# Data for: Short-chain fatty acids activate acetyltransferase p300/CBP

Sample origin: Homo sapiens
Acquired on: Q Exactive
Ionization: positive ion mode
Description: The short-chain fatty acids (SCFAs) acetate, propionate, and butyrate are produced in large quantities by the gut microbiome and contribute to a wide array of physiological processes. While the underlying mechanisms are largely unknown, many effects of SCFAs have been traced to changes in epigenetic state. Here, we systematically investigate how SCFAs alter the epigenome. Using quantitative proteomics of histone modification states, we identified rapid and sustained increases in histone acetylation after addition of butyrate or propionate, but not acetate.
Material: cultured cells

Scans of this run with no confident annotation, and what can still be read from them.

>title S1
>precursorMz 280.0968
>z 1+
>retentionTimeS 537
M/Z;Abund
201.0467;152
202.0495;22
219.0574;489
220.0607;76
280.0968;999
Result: Tentative composition C18H16OP+. What was isolated is the M+1 isotope of that ion.

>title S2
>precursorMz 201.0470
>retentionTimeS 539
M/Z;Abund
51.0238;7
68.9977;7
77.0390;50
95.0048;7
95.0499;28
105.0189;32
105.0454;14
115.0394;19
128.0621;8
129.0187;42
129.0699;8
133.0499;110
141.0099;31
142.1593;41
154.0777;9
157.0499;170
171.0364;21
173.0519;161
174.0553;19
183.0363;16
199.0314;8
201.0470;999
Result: Tentative composition C12H10OP+. A better scan would help confirm this.

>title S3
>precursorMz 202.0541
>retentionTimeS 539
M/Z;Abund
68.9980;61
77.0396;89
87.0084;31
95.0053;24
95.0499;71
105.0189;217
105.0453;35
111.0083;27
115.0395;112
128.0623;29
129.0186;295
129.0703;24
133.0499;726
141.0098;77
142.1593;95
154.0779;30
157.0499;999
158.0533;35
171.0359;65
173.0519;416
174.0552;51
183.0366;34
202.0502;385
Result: Low-mass fragments fit 115.0395 C5H7O3+, 95.0499 C6H7O+. No formula scored well. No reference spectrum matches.

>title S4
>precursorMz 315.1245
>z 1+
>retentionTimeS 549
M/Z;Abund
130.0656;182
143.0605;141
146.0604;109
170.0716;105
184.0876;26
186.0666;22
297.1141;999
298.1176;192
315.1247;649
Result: C19H15N4O+; most likely C19H14N4O as [M+H]+. No structure assigned.
Possible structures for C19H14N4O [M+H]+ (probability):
- O=C(NNc1ccc2ccccc2n1)c1ccc2ccccc2n1 (in silico) 0.16
- none of these 0.84
Peaks:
- 315.1247: C19H15N4O+ precursor
- 297.1141: C19H13N4+ loss of H2O
- 170.0716: C10H8N3+
- 146.0604: C9H8NO+
- 143.0605: C9H7N2+
- 130.0656: C9H8N+

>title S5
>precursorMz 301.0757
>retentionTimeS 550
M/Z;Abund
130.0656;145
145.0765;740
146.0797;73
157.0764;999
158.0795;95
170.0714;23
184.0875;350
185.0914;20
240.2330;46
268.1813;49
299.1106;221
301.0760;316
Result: Tentative composition C18H15NaOP+. Another ion of the same compound would help confirm this.

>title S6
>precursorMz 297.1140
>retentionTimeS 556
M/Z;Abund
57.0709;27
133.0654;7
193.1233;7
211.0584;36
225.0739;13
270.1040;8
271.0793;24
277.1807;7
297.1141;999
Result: Tentative composition C19H13N4+. Another ion of the same compound would help confirm this.

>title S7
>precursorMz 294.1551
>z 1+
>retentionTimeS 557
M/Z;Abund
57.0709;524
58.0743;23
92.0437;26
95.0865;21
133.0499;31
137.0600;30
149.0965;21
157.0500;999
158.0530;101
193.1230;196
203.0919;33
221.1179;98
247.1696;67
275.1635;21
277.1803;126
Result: [M+NH4]+ of C12H20O7; best candidate, uncertain: Triethyl citrate, CCOC(=O)CC(O)(CC(=O)OCC)C(=O)OCC.
Possible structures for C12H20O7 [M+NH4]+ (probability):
- Triethyl citrate, CCOC(=O)CC(O)(CC(=O)OCC)C(=O)OCC 0.64
- none of these 0.36
Peaks:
- 157.0500: C7H9O4+
- 57.0709: C4H9+

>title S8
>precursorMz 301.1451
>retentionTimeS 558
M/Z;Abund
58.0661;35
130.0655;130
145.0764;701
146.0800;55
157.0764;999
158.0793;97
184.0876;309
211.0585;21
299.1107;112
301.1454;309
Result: C19H17N4+; most likely C19H16N4 as [M+H]+. No structure assigned.
Peaks:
- 301.1454: C19H17N4+ precursor
- 184.0876: C11H10N3+
- 157.0764: C10H9N2+
- 145.0764: C9H9N2+
- 130.0655: C9H8N+

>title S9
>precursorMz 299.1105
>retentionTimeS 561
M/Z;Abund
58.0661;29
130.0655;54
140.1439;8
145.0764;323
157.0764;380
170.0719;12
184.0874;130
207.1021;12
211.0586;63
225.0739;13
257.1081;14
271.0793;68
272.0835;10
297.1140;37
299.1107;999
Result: Tentative composition C12H20NaO7+.

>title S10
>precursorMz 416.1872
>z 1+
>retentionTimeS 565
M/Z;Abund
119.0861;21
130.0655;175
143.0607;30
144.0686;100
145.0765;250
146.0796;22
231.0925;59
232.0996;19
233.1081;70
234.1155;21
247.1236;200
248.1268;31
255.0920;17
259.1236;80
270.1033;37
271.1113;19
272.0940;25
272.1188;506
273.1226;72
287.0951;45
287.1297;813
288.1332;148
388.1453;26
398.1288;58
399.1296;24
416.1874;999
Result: Low-mass fragments fit 145.0765 C9H9N2+, 130.0655 C9H8N+. No formula scored well. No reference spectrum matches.

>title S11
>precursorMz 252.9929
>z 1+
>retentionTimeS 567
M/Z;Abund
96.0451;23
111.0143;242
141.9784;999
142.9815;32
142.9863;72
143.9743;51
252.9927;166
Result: [M+H]+ of C10H8N2S3; best candidate, uncertain: 2-(pyridin-2-yltrisulfanyl)pyridine, c1ccc(SSSc2ccccn2)nc1.
Possible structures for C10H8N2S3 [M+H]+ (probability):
- 2-(pyridin-2-yltrisulfanyl)pyridine, c1ccc(SSSc2ccccn2)nc1 0.52
- 3-(pyridin-3-yltrisulfanyl)pyridine, c1cncc(SSSc2cccnc2)c1 0.04
- 4-(pyridin-4-yltrisulfanyl)pyridine, c1cc(SSSc2ccncc2)ccn1 0.03
- none of these 0.41
Peaks:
- 252.9927: C10H9N2S3+ precursor
- 141.9784: C5H4NS2+
- 111.0143: C5H5NS+•

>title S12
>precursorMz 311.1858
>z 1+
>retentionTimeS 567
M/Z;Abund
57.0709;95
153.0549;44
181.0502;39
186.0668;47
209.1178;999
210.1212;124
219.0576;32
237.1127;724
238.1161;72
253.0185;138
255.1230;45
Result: C17H27O5+; most likely C17H26O5 as [M+H]+. No structure assigned.
Peaks:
- 255.1230: C13H19O5+ loss of C4H8
- 237.1127: C13H17O4+ loss of C4H10O
- 209.1178: C12H17O3+
- 153.0549: C8H9O3+
- 57.0709: C4H9+

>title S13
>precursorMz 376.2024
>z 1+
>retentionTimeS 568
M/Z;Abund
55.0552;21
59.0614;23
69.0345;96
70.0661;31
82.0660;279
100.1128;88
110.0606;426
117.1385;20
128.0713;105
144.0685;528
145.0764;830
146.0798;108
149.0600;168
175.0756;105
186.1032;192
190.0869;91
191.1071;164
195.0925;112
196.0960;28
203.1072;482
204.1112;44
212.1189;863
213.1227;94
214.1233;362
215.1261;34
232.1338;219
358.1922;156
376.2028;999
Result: Losses from the precursor: H2O to 358.1922. Ranked ion formulas (unconfirmed): C23H26N3O2+ (score 0.71, explains 85%); C15H30N5O4S+ (score 0.29, explains 88%). The first would be C23H25N3O2 as [M+H]+. If C23H26N3O2+: fragment formulas: 358.1922 C23H24N3O+, 232.1338 C14H18NO2+, 214.1233 C14H16NO+, 212.1189 C13H14N3+, 203.1072 C13H15O2+, 195.0925 C13H11N2+, 191.1071 C12H15O2+, 190.0869 C11H12NO2+, 186.1032 C11H12N3+, 175.0756 C11H11O2+, 149.0600 C9H9O2+, 145.0764 C9H9N2+, 128.0713 C6H10NO2+, 110.0606 C6H8NO+, 100.1128 C6H14N+, 82.0660 C5H8N+, 69.0345 C4H5O+. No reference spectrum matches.

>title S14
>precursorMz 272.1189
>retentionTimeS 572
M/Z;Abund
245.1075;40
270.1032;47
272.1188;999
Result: C18H14N3+; most likely C18H13N3 as [M+H]+. No structure assigned.

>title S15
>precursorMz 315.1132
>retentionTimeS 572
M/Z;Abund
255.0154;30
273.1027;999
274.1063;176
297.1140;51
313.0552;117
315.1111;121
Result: Losses from the precursor: C2H2O to 273.1027. Ranked ion formulas (unconfirmed): C20H15N2O2+ (score 0.26, explains 46%). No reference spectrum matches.

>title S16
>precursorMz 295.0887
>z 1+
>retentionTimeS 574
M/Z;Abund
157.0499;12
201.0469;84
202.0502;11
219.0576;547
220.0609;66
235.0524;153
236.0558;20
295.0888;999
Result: [M+H]+ of C18H15O2P, probably O=P(Oc1ccccc1)(c1ccccc1)c1ccccc1. Class: Benzene and substituted derivatives.
Possible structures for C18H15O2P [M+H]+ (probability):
- O=P(Oc1ccccc1)(c1ccccc1)c1ccccc1 0.74
- none of these 0.26
Peaks:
- 295.0888: C18H16O2P+ precursor
- 219.0576: C12H12O2P+ loss of C6H4
